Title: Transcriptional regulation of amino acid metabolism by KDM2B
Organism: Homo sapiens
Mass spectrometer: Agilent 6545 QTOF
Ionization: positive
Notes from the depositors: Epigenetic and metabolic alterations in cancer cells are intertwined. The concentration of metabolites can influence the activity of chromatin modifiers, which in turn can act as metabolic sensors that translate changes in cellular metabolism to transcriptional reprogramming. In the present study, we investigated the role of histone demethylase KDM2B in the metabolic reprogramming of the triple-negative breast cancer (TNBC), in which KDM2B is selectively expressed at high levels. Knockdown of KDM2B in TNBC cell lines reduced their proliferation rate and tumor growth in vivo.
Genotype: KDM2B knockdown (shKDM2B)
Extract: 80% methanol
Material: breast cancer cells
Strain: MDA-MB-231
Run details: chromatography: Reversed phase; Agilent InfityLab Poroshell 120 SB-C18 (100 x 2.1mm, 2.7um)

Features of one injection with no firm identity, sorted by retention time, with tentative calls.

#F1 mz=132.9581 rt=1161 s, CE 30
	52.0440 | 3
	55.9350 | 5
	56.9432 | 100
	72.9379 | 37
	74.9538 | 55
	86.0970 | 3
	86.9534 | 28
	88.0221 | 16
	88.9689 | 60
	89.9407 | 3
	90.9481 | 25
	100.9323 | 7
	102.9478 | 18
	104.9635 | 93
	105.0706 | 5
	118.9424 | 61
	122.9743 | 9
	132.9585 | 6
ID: Reads as inorganic or metal-containing ion. Estimated probability 0.80.

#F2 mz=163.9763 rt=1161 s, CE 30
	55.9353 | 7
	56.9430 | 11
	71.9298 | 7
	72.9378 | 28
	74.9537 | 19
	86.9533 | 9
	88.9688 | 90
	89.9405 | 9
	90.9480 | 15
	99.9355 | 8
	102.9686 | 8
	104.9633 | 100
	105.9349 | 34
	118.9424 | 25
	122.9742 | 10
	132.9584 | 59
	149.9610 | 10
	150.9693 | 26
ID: Reads as inorganic or metal-containing ion. Estimated probability 0.80.

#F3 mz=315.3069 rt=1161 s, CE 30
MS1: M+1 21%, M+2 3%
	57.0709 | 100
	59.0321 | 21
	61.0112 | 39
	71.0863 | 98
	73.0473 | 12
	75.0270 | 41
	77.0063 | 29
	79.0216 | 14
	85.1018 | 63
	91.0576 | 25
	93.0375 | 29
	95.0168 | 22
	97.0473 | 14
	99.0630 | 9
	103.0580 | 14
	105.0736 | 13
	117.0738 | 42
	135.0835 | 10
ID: Fragments with one fitting formula: 85.1018 C6H13+, 71.0863 C5H11+.

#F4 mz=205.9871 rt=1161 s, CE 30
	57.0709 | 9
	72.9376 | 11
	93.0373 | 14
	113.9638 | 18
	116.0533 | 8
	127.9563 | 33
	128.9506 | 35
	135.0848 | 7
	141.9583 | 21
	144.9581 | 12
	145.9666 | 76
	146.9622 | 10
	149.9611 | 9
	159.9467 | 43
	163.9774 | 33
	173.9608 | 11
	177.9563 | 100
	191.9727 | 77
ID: Reads as inorganic or metal-containing ion. Estimated probability 0.80.

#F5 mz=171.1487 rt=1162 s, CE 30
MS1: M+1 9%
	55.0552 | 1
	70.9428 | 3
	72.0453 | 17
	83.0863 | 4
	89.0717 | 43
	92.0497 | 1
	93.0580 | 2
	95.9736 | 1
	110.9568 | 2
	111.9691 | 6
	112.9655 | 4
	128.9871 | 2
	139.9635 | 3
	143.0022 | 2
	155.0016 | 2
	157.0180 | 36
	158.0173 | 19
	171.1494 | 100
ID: Ion C9H19N2O+, likely [M+H]+ of C9H18N2O; structure open.

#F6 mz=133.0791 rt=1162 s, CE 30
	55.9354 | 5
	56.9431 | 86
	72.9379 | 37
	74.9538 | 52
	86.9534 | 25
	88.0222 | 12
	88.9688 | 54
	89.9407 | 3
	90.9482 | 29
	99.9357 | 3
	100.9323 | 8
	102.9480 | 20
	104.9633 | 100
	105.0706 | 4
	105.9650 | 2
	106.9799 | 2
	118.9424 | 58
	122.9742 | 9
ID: Reads as inorganic or metal-containing ion. Estimated probability 0.80. The spectrum may be mixed.

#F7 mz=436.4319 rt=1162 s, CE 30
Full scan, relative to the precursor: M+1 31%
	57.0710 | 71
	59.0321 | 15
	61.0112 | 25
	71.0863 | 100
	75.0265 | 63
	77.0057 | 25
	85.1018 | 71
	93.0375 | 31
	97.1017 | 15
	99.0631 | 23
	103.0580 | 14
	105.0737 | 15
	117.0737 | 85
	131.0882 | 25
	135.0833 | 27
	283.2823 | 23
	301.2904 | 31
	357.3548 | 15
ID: Fragments with one fitting formula: 97.1017 C7H13+, 85.1018 C6H13+, 71.0863 C5H11+.

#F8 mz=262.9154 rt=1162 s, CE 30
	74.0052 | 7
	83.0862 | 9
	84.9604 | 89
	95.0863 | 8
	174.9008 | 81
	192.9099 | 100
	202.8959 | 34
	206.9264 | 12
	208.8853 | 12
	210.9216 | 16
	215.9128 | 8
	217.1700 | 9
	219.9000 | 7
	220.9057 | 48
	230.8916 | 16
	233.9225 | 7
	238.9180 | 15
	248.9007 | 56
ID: Reads as inorganic or metal-containing ion. Estimated probability 0.80.

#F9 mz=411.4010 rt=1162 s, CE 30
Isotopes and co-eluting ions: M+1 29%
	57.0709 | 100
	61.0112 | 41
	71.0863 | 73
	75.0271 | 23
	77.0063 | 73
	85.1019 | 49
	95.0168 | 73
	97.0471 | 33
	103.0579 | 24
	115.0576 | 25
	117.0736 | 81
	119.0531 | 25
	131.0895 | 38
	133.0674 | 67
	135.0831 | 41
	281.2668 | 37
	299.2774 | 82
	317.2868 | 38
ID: Fragments with one fitting formula: 85.1019 C6H13+, 71.0863 C5H11+.

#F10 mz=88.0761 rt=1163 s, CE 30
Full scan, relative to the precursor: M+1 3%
	56.0502 | 1 C3H6N+ (loss of CH4O)
	68.0504 | 1
	69.0707 | 1
	70.0657 | 22 C4H8N+ (loss of H2O)
	72.0452 | 1
	72.9988 | 3
	88.0763 | 100 C4H10NO+ (precursor)
ID: Composition C4H10NO+; not identified further. Estimated probability 0.92.
Candidates, with the chance of each: Diethanolamine, OCCNCCO as [M+H-H2O]+, p=28% | 1,2-dimethylaziridin-2-ol, CN1CC1(C)O as [M+H]+, p=5% | 2-(1-Aziridinyl)ethanol, OCCN1CC1 as [M+H]+, p=4% | other, p=63%

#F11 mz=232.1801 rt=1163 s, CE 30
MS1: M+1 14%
	146.0953 | 1
	189.1392 | 20 C12H17N2+ (loss of C2H5N)
	190.1423 | 1
	232.1813 | 100 C14H22N3+ (precursor)
ID: Best ion formula, uncertain: C14H22N3+. Estimated probability 0.81.

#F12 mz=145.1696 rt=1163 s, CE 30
	53.0288 | 16
	58.0660 | 16 C3H8N+ (loss of C5H13N)
	84.9605 | 25
	100.1130 | 100 C6H14N+ (loss of C2H7N)
	110.9247 | 16
	119.9516 | 17
	121.9665 | 38
ID: Ion C8H21N2+, likely [M+H]+ of C8H20N2; structure open. Estimated probability 0.81.

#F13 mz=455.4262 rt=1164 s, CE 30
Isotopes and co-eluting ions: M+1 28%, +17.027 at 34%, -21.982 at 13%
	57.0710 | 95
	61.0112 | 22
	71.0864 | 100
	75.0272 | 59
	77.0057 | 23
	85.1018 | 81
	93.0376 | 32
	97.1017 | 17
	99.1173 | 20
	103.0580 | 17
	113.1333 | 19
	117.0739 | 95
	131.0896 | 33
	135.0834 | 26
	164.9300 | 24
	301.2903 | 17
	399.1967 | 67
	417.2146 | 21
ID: Fragments with one fitting formula: 113.1333 C8H17+, 99.1173 C7H15+, 97.1017 C7H13+, 85.1018 C6H13+, 71.0864 C5H11+.

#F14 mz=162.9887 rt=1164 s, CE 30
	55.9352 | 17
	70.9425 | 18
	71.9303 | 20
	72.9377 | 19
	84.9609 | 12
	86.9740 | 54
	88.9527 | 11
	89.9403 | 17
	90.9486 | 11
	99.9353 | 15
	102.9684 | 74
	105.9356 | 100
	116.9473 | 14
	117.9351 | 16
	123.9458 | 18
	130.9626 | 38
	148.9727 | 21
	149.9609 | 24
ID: Reads as inorganic or metal-containing ion. Estimated probability 0.80.

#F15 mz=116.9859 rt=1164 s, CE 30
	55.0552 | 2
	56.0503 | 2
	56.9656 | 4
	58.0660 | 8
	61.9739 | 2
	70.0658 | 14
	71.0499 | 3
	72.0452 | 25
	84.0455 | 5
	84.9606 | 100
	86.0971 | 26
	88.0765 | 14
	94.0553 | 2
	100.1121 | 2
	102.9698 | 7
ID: Neutral losses: CH4O to 84.9606.
